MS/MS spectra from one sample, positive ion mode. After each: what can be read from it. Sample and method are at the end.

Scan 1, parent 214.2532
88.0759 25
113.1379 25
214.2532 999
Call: Composition C14H32N+; not identified further. This scan alone may not settle the call. Eluted at 18.1 min.

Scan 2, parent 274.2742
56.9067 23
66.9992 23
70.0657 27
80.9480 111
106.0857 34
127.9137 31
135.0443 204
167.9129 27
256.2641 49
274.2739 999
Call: Composition C16H36NO2+; not identified further. Eluted at 18.1 min.

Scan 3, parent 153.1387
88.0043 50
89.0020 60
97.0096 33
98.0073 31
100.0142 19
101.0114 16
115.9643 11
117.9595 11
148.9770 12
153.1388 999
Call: Tentative composition C9H17N2+. This ion alone may not settle the call. Eluted at 18.1 min.

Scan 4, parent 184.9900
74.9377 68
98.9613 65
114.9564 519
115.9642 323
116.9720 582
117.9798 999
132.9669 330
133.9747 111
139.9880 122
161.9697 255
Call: Reads as inorganic or metal-containing ion. Eluted at 18.1 min.

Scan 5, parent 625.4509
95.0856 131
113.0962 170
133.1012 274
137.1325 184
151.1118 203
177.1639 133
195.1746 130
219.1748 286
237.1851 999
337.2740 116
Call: Small ions: 151.1118 C10H15O+, 137.1325 C10H17+, 133.1012 C10H13+, 113.0962 C7H13O+, 95.0856 C7H11+. Formula candidates: C32H65O11+, score 0.43. Eluted at 18.1 min.

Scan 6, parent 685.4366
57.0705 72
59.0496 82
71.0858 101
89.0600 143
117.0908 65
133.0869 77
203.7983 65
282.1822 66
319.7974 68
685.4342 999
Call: Composition C42H63NaO4P+; not identified further. This ion alone may not settle the call. Eluted at 18.1 min.

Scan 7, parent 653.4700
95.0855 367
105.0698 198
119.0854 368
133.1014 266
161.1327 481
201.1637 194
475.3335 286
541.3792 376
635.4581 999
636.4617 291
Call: Mass differences fit H2O to 635.4581. Small ions: 161.1327 C12H17+, 133.1014 C10H13+, 119.0854 C9H11+, 105.0698 C8H9+, 95.0855 C7H11+. Formula candidates: C43H61N2O3+, score 0.12. Eluted at 18.2 min.

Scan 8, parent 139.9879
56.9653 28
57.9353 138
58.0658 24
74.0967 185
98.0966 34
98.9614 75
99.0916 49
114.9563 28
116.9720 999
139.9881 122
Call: Likely nickel adduct ion: NiC4H6N2+. Eluted at 18.2 min.

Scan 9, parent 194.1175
58.0656 171 C3H8N+
89.0598 22
107.0490 34 C7H7O+
135.0441 551 C8H7O2+
136.0472 21
148.9771 16
194.1176 999 precursor
Call: [M]+ of C11H16NO2; best candidate, uncertain: (4-carboxyphenyl)methyl-trimethylazanium, C[N+](C)(C)Cc1ccc(C(=O)O)cc1. Eluted at 18.2 min.
Candidates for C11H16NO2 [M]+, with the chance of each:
  (4-carboxyphenyl)methyl-trimethylazanium, C[N+](C)(C)Cc1ccc(C(=O)O)cc1, p=0.58
  (3-carboxyphenyl)methyl-trimethylazanium, C[N+](C)(C)Cc1cccc(C(=O)O)c1, p=0.06
  something else, p=0.36

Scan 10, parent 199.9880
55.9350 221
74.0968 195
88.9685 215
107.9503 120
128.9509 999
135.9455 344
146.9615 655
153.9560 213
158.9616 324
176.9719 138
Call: Reads as inorganic or metal-containing ion. Eluted at 18.3 min.

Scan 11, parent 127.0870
59.0609 802 C2H7N2+
68.0499 104 C4H6N+
69.0340 240 C4H5O+
84.9599 877
85.0399 262 C3H5N2O+
85.0763 385 C4H9N2+
86.0967 111
99.0917 75 C5H11N2+
102.9703 266
127.0870 999 precursor
Call: C6H11N2O+; most likely C6H10N2O as [M+H]+. No structure assigned. Eluted at 18.3 min.
Candidates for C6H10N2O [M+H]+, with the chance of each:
  2,4-dimethyl-4,5-dihydro-1H-pyrimidin-6-one, CC1=NC(C)CC(=O)N1, p=0.28
  CC=CC(=O)NC(C)=N (in silico), p=0.03
  something else, p=0.69

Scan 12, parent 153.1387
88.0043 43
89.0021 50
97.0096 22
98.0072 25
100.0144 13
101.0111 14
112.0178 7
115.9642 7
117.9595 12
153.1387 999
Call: Tentative composition C9H17N2+. This ion alone may not settle the call. Eluted at 18.4 min.

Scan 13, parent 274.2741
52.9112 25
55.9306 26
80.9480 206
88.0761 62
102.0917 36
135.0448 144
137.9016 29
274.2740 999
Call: Tentative composition C16H36NO2+. Eluted at 18.5 min.

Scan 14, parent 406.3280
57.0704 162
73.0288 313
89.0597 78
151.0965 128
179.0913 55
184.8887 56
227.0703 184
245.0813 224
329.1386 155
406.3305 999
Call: Small ions: 89.0597 C4H9O2+, 73.0288 C3H5O2+, 57.0704 C4H9+. Commonly read as 89.0597 (polyethylene glycol unit), though other structures fit. Eluted at 18.5 min.

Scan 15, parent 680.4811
57.0705 226 C4H9+ from *C(C)(C)C
327.0788 222
383.1418 349 C22H24O4P+
439.2033 637 C26H32O4P+
495.2660 999 C30H40O4P+
496.2660 254
551.3295 500 C34H48O4P+
552.3319 120
607.3899 442 C38H56O4P+
663.4557 265 C42H64O4P+
Call: [M+NH4]+ of C42H63O4P, probably Tris(2,4-di-tert-butylphenyl)phosphate, CC(C)(C)c1ccc(OP(=O)(Oc2ccc(C(C)(C)C)cc2C(C)(C)C)Oc2ccc(C(C)(C)C)cc2C(C)(C)C)c(C(C)(C)C)c1. Class: Organic phosphoric acids and derivatives. Eluted at 18.5 min.
Candidates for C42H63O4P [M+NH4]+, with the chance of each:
  Tris(2,4-di-tert-butylphenyl)phosphate, CC(C)(C)c1ccc(OP(=O)(Oc2ccc(C(C)(C)C)cc2C(C)(C)C)Oc2ccc(C(C)(C)C)cc2C(C)(C)C)c(C(C)(C)C)c1, p=0.85
  something else, p=0.15

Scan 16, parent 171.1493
55.0548 42 C4H7+
57.0704 198 C4H9+
72.0447 559 C3H6NO+
83.0857 162 C6H11+ from *C1CCCCC1
88.9527 92
89.0711 886 C3H9N2O+
130.0612 199
130.9662 140
148.9771 289
171.1494 999 precursor
Call: [M+H]+ of C9H18N2O, probably 3-Cyclohexyl-1,1-dimethylurea, CN(C)C(=O)NC1CCCCC1. Eluted at 18.5 min.
Candidates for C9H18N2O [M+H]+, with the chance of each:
  3-Cyclohexyl-1,1-dimethylurea, CN(C)C(=O)NC1CCCCC1, p=0.74
  something else, p=0.26

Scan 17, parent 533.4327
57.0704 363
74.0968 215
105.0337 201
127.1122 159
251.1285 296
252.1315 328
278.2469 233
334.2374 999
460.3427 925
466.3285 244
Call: Small ions: 127.1122 C8H15O+, 74.0968 C4H12N+, 57.0704 C4H9+. Formula candidates: C32H57N2O4+, score 0.10. Eluted at 18.5 min.

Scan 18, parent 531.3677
111.0808 66 C7H11O+
141.0549 195 C7H9O3+
174.1039 51
181.0861 39
205.1228 45 C13H17O2+
208.1098 59
209.1175 130 C12H17O3+
233.1175 174 C14H17O3+
251.1278 999 C14H19O4+
252.1308 78
Call: Tentative composition C32H51O6+. Eluted at 18.6 min.

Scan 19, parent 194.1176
58.0656 152 C3H8N+
89.0598 25
107.0492 27 C7H7O+
135.0441 515 C8H7O2+
136.0476 19
194.1176 999 precursor
Call: [M]+ of C11H16NO2; best candidate, uncertain: (4-carboxyphenyl)methyl-trimethylazanium, C[N+](C)(C)Cc1ccc(C(=O)O)cc1. Eluted at 18.6 min.
Candidates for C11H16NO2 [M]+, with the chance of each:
  (4-carboxyphenyl)methyl-trimethylazanium, C[N+](C)(C)Cc1ccc(C(=O)O)cc1, p=0.58
  (3-carboxyphenyl)methyl-trimethylazanium, C[N+](C)(C)Cc1cccc(C(=O)O)c1, p=0.06
  something else, p=0.36

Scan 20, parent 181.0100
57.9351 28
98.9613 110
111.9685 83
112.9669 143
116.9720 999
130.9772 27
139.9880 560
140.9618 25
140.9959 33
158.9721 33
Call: Reads as inorganic or metal-containing ion. This scan alone may not settle the call. Eluted at 18.6 min.

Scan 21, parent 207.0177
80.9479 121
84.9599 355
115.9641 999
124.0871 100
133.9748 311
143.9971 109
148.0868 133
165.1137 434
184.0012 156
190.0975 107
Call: Unknown. Eluted at 18.6 min.

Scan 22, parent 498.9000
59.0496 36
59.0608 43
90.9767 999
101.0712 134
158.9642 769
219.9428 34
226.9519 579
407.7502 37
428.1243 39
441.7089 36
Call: Likely salt cluster ion: C7H3O10F6Na6+. Eluted at 18.6 min.

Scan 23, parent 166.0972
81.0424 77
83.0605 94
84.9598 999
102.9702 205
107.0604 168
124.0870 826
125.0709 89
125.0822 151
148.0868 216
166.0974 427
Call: Tentative composition C8H12N3O+. Eluted at 18.6 min.

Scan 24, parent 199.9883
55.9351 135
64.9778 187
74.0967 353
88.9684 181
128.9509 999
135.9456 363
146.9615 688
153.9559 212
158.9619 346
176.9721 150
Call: Reads as inorganic or metal-containing ion. Eluted at 18.7 min.

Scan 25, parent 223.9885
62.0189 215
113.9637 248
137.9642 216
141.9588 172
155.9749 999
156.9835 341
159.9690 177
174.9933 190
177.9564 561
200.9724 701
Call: Reads as inorganic or metal-containing ion. Eluted at 18.7 min.

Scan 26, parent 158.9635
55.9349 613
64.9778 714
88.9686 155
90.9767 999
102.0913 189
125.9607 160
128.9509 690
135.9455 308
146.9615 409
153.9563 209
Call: Reads as inorganic or metal-containing ion. Eluted at 18.7 min.

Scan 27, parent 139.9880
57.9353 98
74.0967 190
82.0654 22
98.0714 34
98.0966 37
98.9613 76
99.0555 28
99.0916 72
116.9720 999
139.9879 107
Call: Likely nickel adduct ion: NiC4H6N2+. Eluted at 18.8 min.

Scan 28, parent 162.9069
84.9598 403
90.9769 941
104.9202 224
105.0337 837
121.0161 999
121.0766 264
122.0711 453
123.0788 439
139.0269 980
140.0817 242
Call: Not annotated. Eluted at 18.8 min.

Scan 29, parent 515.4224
90.9767 279
101.0709 522 C4H9N2O+
107.9667 77
120.0805 89 C8H10N+
158.9645 212
226.9507 67
252.8776 66
370.3474 253 C26H44N+
416.3523 999 C27H46NO2+
417.3531 200
Call: Tentative composition C32H55N2O3+. This ion alone may not settle the call. Eluted at 18.8 min.

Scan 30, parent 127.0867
59.0608 871 C2H7N2+
68.0498 205 C4H6N+
69.0338 257 C4H5O+
84.9598 518
85.0397 297 C3H5N2O+
85.0762 375 C4H9N2+
86.0602 90 C4H8NO+
86.0967 174
116.9719 203
127.0868 999 precursor
Call: C6H11N2O+; most likely C6H10N2O as [M+H]+. No structure assigned. Eluted at 18.8 min.
Candidates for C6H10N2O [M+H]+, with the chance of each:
  2,4-dimethyl-4,5-dihydro-1H-pyrimidin-6-one, CC1=NC(C)CC(=O)N1, p=0.43
  2-methyl-1,4,5,6-tetrahydro-1,3-diazepin-7-one, CC1=NCCCC(=O)N1, p=0.05
  CC=CC(=O)NC(C)=N (in silico), p=0.03
  something else, p=0.49

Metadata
Acquired on: Q-Exactive plus
Sample metadata: dose: concentration level 1; run type: standard; material: NIH standard mixture; method: MS1 resolution 17K, TOP8
Title: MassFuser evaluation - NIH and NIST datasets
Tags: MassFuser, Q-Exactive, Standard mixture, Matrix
